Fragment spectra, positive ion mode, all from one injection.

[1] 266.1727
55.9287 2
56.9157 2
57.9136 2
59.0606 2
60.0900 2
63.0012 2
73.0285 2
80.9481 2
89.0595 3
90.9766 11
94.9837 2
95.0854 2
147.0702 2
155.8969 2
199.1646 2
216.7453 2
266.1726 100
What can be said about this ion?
Composition C13H25NNaO3+; not identified further. Another ion of the same compound would help confirm this. Elutes at 288 s.

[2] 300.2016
67.8910 5
80.9480 8
89.0597 100 C4H9O2+ from *CCOCCO
96.9217 9
103.9954 7
117.9108 5
118.9691 7
121.1013 7 C9H13+
125.8865 6
133.0862 51 C6H13O3+ from *CCOCCOCCO
136.9167 6
151.9841 7
164.9301 12
177.1122 17
183.7930 7
186.9120 23
283.1749 26 C12H27O7+
284.1796 9
Best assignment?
[M+NH4]+ of C12H26O7, probably Hexaethylene glycol, OCCOCCOCCOCCOCCOCCO. Likely class: Organooxygen compounds. A better scan would help confirm this. (p = 0.74). Elutes at 288 s.
Ranked candidates for C12H26O7 [M+NH4]+: Hexaethylene glycol, OCCOCCOCCOCCOCCOCCO (0.74) | not listed (0.26)

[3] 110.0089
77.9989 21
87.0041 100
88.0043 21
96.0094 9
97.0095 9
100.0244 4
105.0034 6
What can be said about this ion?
Probably not a sample metabolite as such: magnesium adduct ion, MgC3H4NO2+. (p = 0.94). Elutes at 291 s.

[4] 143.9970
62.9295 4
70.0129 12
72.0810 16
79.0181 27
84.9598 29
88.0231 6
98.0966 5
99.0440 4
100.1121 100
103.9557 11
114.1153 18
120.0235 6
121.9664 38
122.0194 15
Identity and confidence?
Small ions: 79.0181 C5H3O+. Elutes at 291 s.

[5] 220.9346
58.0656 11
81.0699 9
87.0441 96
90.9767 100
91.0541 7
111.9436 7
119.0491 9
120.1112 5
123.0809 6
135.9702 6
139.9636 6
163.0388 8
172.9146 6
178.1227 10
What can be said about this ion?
Unknown. Elutes at 292 s.

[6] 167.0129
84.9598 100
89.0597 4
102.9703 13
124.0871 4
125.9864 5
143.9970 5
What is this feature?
Reads as inorganic or metal-containing ion. (p = 0.80). Elutes at 292 s.

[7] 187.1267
72.0812 5 C4H10N+
81.0700 5 C6H9+
83.0856 21 C6H11+
88.0215 100 C3H6NS+
89.0249 5
105.9349 6
111.0807 6
116.9517 12
117.9599 8
118.9678 8
119.9754 14
123.0807 5
125.0966 7
163.9404 5
163.9650 4
187.1266 44 precursor
What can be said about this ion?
[M+H]+ of C9H18N2S; best candidate, uncertain: 3-cyclohexyl-1,1-dimethylthiourea, CN(C)C(=S)NC1CCCCC1. (p = 0.61). Elutes at 292 s.
Ranked candidates for C9H18N2S [M+H]+: 3-cyclohexyl-1,1-dimethylthiourea, CN(C)C(=S)NC1CCCCC1 (0.61) | not listed (0.39)

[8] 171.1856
72.0446 5
72.0810 5 C4H10N+
89.0709 9
100.1121 100 C6H14N+
101.1155 6
113.1074 7 C6H13N2+
122.0194 6
128.1435 8 C8H18N+
130.9668 6
142.1467 20
148.9770 6
150.0144 7
171.1858 8 precursor
Annotation?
C10H23N2+; most likely C10H22N2 as [M+H]+. No structure assigned. (p = 0.88). Elutes at 293 s.
Ranked candidates for C10H22N2 [M+H]+: N,N,N',N'-tetraethylethene-1,2-diamine, CCN(C=CN(CC)CC)CC (0.17) | not listed (0.83)

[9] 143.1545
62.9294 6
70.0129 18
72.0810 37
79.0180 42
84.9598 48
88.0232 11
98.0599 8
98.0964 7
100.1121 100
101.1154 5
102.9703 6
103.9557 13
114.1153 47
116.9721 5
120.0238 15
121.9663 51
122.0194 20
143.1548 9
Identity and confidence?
C8H19N2+; most likely C8H18N2 as [M+H]+. No structure assigned. Much of the strong signal is not assigned to this ion. Elutes at 293 s.

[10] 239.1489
59.0496 70 C3H7O+
69.0702 23 C5H9+
73.0286 26 C3H5O2+
83.0857 10 C6H11+
89.0597 100 C4H9O2+
90.9767 12
97.1012 11 C7H13+
100.1122 24
105.0335 93 C7H5O+
106.0370 8
111.1170 7 C8H15+
121.1014 13 C9H13+
123.0806 30 C8H11O+
133.0862 35 C6H13O3+
163.0753 68
167.1545 9
195.1225 8 C8H19O5+
198.2222 13
Best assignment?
[M+H]+ of C10H22O6; best candidate, uncertain: pentaethylene glycol, OCCOCCOCCOCCOCCO. (p = 0.51). Elutes at 294 s.
Ranked candidates for C10H22O6 [M+H]+: pentaethylene glycol, OCCOCCOCCOCCOCCO (0.51) | not listed (0.49)

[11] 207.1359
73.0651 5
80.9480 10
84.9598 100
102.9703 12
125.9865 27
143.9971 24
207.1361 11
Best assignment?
Composition C11H20NaO2+; not identified further. Another ion of the same compound would help confirm this. Much of the strong signal is not assigned to this ion. Elutes at 294 s.

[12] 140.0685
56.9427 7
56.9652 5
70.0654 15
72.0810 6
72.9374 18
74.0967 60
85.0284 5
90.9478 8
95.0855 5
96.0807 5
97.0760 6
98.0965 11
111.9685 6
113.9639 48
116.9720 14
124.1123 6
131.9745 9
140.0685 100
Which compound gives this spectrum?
Small ions: 72.0810 C4H10N+, 70.0654 C4H8N+. Elutes at 296 s.

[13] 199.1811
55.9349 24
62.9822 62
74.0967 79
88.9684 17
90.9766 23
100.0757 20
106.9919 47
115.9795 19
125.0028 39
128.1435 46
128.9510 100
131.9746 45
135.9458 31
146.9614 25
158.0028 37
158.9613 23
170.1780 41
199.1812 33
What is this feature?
Composition C11H23N2O+; not identified further. A better scan would help confirm this. Much of the strong signal is not assigned to this ion. Elutes at 297 s.

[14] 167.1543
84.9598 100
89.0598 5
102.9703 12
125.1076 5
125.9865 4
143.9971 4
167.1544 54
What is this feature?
Tentative composition C10H19N2+. The call may need more than this one scan. Much of the strong signal is not assigned to this ion. Elutes at 298 s.

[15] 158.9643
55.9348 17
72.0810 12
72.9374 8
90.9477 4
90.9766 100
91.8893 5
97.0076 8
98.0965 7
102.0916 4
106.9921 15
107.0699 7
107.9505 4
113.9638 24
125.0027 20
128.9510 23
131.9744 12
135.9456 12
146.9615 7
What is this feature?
Reads as inorganic or metal-containing ion. A better scan would help confirm this. (p = 0.78). Elutes at 299 s.

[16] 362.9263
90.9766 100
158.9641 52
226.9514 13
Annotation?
Probably not a sample metabolite as such: salt cluster ion, C5H5O10Na6+. (p = 0.94). Elutes at 304 s.

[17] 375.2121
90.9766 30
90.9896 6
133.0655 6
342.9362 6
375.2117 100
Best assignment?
Tentative composition C19H36O3PS+. (p = 0.60). Elutes at 304 s.

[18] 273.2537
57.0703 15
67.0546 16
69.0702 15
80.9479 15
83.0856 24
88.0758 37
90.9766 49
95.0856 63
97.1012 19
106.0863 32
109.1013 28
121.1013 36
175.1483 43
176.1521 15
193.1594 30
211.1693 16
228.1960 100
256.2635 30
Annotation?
Mass differences fit C2H7N to 228.1960. Small ions: 109.1013 C8H13+, 106.0863 C4H12NO2+, 97.1012 C7H13+, 95.0856 C7H11+, 88.0758 C4H10NO+, 83.0856 C6H11+, 69.0702 C5H9+, 67.0546 C5H7+, 57.0703 C4H9+. Elutes at 306 s.

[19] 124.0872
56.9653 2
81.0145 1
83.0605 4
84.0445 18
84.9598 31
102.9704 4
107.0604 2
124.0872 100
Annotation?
Tentative composition C6H10N3+. The call may need more than this one scan. Elutes at 307 s.

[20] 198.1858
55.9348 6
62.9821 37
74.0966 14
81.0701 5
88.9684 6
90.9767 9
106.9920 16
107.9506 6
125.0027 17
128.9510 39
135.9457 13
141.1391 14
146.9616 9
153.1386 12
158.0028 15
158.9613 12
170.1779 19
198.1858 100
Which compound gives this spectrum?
Tentative composition C12H24NO+. The call may need more than this one scan. Much of the strong signal is not assigned to this ion. Elutes at 308 s.

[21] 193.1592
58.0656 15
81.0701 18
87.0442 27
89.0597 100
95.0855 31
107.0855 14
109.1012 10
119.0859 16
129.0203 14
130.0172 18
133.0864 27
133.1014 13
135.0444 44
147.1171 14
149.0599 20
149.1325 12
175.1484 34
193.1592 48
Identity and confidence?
Composition C13H21O+; not identified further. A better scan would help confirm this. Much of the strong signal is not assigned to this ion. Elutes at 308 s.

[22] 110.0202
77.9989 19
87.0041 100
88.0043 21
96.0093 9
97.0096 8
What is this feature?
Probably not a sample metabolite as such: magnesium adduct ion, MgC2H4N3O+. (p = 0.91). Elutes at 311 s.

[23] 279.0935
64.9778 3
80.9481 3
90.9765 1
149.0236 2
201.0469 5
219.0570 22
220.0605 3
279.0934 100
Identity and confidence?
Tentative composition C18H16OP+. Elutes at 312 s.

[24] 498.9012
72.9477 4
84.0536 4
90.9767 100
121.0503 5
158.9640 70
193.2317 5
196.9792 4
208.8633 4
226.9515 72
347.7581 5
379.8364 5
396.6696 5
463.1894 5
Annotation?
Probably not a sample metabolite as such: salt cluster ion, C7H3O10F6Na6+. (p = 0.96). Elutes at 312 s.

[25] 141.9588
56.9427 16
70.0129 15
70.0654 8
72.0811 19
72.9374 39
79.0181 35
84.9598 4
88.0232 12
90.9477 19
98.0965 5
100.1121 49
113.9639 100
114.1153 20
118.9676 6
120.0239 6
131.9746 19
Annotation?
Mass differences fit CO to 113.9639. Elutes at 313 s.

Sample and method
Instrument: Q Exactive
Study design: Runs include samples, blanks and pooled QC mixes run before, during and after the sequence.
Data set: Laboratory UC Berkeley Metabolomics
Keywords: metabolomics, LC/MS
Repository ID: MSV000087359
